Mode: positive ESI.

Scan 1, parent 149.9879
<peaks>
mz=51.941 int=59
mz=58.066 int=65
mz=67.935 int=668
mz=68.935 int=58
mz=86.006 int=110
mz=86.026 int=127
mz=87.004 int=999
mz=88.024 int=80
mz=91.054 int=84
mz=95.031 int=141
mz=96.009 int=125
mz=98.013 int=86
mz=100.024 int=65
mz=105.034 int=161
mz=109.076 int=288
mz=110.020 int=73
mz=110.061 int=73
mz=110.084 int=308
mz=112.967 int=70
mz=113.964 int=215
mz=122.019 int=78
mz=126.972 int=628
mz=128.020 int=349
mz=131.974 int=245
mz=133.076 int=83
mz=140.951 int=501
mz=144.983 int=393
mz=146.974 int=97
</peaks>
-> Reads as inorganic or metal-containing ion. A better scan would help confirm this. Confidence 0.78. tR 7.0 min.

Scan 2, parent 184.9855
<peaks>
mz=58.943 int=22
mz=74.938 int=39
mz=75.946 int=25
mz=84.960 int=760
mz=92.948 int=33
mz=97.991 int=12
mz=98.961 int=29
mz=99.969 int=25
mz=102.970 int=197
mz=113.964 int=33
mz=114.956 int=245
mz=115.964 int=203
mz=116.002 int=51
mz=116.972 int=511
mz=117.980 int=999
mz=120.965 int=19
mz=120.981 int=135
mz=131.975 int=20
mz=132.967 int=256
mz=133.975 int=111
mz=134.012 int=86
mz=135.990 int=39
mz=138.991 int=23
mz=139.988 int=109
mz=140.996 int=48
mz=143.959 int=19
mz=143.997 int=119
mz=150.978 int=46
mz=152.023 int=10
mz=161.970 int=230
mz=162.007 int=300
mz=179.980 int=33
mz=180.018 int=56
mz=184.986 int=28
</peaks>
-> Reads as inorganic or metal-containing ion. Confidence 0.80. tR 7.1 min.

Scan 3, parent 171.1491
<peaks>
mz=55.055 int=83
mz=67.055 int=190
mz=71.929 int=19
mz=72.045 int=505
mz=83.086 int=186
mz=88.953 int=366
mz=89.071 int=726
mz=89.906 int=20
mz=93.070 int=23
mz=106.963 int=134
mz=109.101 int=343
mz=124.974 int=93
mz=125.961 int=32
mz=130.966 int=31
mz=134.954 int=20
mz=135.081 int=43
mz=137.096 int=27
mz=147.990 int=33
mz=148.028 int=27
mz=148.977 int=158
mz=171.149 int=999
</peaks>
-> Likely formula C9H18N2O ([M+H]+, ion C9H19N2O+). Confidence 0.82. tR 7.1 min.
Fragment ions: 171.149 C9H19N2O+ (precursor); 109.101 C8H13+ (loss of CH6N2O); 89.071 C3H9N2O+ (loss of C6H10); 83.086 C6H11+ (loss of C3H8N2O); 72.045 C3H6NO+ (loss of C6H13N); 67.055 C5H7+ (loss of C4H12N2O); 55.055 C4H7+ (loss of C5H12N2O)
Ranked candidates for C9H18N2O [M+H]+: 3-Cyclohexyl-1,1-dimethylurea, CN(C)C(=O)NC1CCCCC1: 13%; none of these: 87%

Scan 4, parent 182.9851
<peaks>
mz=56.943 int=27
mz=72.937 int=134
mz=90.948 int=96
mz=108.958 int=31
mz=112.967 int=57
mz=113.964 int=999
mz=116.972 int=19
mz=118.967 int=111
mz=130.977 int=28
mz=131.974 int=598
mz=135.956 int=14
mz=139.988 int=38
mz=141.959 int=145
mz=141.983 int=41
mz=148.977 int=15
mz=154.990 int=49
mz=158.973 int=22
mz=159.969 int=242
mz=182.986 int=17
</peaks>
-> Reads as inorganic or metal-containing ion. Confidence 0.80. tR 7.1 min.

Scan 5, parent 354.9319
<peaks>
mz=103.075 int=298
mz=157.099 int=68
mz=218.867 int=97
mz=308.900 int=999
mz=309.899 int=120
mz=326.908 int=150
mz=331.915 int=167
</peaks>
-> Reads as inorganic or metal-containing ion. Confidence 0.80. tR 7.1 min.

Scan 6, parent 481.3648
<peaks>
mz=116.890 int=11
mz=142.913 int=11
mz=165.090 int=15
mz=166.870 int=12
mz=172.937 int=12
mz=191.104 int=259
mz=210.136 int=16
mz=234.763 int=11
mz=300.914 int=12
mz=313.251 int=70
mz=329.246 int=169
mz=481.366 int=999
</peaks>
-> Likely formula C30H50O3 ([M+Na]+, ion C30H50NaO3+). Confidence 0.70. tR 7.1 min.
Fragment ions: 481.366 C30H50NaO3+ (precursor); 329.246 C20H34NaO2+ (loss of C10H16O); 313.251 C20H34NaO+ (loss of C10H16O2); 191.104 C10H16NaO2+; 165.090 C10H13O2+

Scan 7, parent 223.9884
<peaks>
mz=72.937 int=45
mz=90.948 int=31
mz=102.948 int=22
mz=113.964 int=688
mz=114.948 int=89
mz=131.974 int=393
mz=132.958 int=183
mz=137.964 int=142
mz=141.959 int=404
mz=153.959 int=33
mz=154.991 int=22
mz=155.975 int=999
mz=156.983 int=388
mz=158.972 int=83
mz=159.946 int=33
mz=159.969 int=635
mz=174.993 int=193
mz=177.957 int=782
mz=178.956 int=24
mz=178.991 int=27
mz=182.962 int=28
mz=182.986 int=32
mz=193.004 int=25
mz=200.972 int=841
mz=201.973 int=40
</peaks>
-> Reads as inorganic or metal-containing ion. Confidence 0.80. tR 7.1 min.

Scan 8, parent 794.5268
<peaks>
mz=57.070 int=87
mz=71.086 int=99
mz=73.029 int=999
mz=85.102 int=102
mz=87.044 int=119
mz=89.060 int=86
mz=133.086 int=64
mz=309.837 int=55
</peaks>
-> Likely formula C40H72O14 ([M+NH4]+, ion C40H76NO14+). Confidence 0.81. tR 7.1 min.
Fragment ions: 133.086 C6H13O3+; 89.060 C4H9O2+; 87.044 C4H7O2+; 85.102 C6H13+; 73.029 C3H5O2+; 71.086 C5H11+; 57.070 C4H9+
Ranked candidates for C40H72O14 [M+NH4]+: CCCCCCCCCc1ccc(OCCOCCOCCOCCOCCOCCOCCOCCOCCOCCOCCOCC(=O)OC)cc1: 12%; CCCCCCCCCc1ccc(OCCOCCOCCOCCOCCOCCOCCOCCOCCOCCOCCOCCC(=O)O)cc1: 10%; CCCCCCCCCc1ccc(OCCOCCOCCOCCOCCOCCOCCOCCOCCOCCOCCOCCOC=O)cc1 (in silico): 6%; none of these: 72%

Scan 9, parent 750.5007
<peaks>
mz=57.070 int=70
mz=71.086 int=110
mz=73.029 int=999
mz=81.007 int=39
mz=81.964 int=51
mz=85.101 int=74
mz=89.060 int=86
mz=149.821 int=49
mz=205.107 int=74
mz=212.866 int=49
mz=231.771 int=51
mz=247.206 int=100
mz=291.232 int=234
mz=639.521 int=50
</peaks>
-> Likely formula C38H68O13 ([M+NH4]+, ion C38H72NO13+). Likely class: Phenol ethers. Confidence 0.83. tR 7.1 min.
Fragment ions: 291.232 C19H31O2+; 247.206 C17H27O+; 205.107 C9H17O5+; 89.060 C4H9O2+; 85.101 C6H13+; 73.029 C3H5O2+; 71.086 C5H11+; 57.070 C4H9+
Ranked candidates for C38H68O13 [M+NH4]+: CCCCCCCCCc1ccc(OCCOCCOCCOCCOCCOCCOCCOCCOCCOCCOCCC(=O)O)cc1: 13%; CCCCCCCCCc1ccc(OCCOCCOCCOCCOCCOCCOCCOCCOCCOCCOCC(=O)OC)cc1: 10%; CCCCCCCCCc1ccc(OCCOCCOCCOCCOCCOCCOCCOCCOCCOCCOCCOC=O)cc1 (in silico): 10%; none of these: 67%

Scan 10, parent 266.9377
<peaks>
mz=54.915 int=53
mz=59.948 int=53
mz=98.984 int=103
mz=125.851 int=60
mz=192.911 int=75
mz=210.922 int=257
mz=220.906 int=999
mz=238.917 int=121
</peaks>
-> Reads as inorganic or metal-containing ion. Confidence 0.80. tR 7.1 min.

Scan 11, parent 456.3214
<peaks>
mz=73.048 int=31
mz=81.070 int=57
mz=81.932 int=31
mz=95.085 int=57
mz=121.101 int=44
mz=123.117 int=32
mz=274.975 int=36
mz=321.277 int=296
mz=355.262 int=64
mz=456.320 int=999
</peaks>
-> Ion formula probably C27H42N3O3+. Confidence 0.71. tR 7.1 min.
Fragment ions: 456.320 C27H42N3O3+ (precursor); 355.262 C22H33N3O+•; 321.277 C19H35N3O+•; 123.117 C9H15+; 121.101 C9H13+; 95.085 C7H11+; 81.070 C6H9+
Ranked candidates for C27H41N3O3 [M+H]+: CCOC(=O)c1cnn(CC(=O)C2CCC3C4CCC5CC(C)CCC5(C)C4CCC23C)n1: 9%; CC(=O)Nc1cnn(CC(=O)C2CCC3C4CCC5CC(C)(O)CCC5(C)C4CCC23C)c1: 5%; CCOC(=O)c1cn(CC(=O)C2CCC3C4CCC5CC(C)CCC5(C)C4CCC23C)nn1: 3%; none of these: 83%

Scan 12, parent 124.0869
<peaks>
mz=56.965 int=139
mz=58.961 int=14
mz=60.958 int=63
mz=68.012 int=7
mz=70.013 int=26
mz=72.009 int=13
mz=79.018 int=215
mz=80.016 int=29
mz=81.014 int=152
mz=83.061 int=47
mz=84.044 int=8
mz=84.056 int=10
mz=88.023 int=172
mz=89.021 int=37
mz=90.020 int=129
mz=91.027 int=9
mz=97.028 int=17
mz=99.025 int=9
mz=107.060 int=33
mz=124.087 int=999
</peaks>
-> Ion formula probably C6H10N3+. tR 7.2 min.

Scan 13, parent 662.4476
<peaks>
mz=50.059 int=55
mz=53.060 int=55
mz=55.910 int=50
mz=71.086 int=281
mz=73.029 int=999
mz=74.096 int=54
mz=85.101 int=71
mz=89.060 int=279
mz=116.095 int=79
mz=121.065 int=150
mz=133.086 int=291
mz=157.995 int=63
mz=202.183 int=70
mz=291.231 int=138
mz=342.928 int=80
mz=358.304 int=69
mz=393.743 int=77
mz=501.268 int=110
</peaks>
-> Likely formula C34H60O11 ([M+NH4]+, ion C34H64NO11+). Likely class: Benzene and substituted derivatives. Confidence 0.87. tR 7.2 min.
Fragment ions: 291.231 C19H31O2+; 133.086 C6H13O3+; 121.065 C8H9O+; 89.060 C4H9O2+; 85.101 C6H13+; 73.029 C3H5O2+; 71.086 C5H11+
Ranked candidates for C34H60O11 [M+NH4]+: CCCCCCCCCc1ccc(OCCOCCOCCOCCOCCOCCOCCOCCOCCOC=O)cc1 (in silico): 14%; CCCCCCCCCc1ccc(OCCOCCOCCOCCOCCOCCOCCOCCOCCC(=O)O)cc1: 13%; CCCCCCCCCc1ccc(OCCOCCOCCOCCOCCOCCOCCOCCOCC(=O)OC)cc1: 5%; none of these: 68%

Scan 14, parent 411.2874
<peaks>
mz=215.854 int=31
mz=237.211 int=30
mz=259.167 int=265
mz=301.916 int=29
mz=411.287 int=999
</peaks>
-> Ion formula probably C25H40NaO3+. Confidence 0.75. tR 7.2 min.
Fragment ions: 411.287 C25H40NaO3+ (precursor); 259.167 C15H24NaO2+ (loss of C10H16O)

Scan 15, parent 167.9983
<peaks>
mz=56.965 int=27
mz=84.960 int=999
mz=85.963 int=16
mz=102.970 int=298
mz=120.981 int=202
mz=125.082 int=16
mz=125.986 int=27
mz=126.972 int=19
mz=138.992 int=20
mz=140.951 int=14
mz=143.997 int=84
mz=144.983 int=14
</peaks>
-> Reads as inorganic or metal-containing ion. Confidence 0.80. tR 7.2 min.

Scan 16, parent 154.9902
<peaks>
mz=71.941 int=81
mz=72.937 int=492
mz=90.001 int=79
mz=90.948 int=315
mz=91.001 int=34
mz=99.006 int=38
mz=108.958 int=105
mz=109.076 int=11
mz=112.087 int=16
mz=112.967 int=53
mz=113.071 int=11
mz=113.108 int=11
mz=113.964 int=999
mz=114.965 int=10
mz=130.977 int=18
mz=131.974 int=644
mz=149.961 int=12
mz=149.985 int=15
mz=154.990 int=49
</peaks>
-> Reads as inorganic or metal-containing ion. Confidence 0.80. tR 7.2 min.

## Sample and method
Source: Rattus norvegicus
Acquired on: maXis
Sample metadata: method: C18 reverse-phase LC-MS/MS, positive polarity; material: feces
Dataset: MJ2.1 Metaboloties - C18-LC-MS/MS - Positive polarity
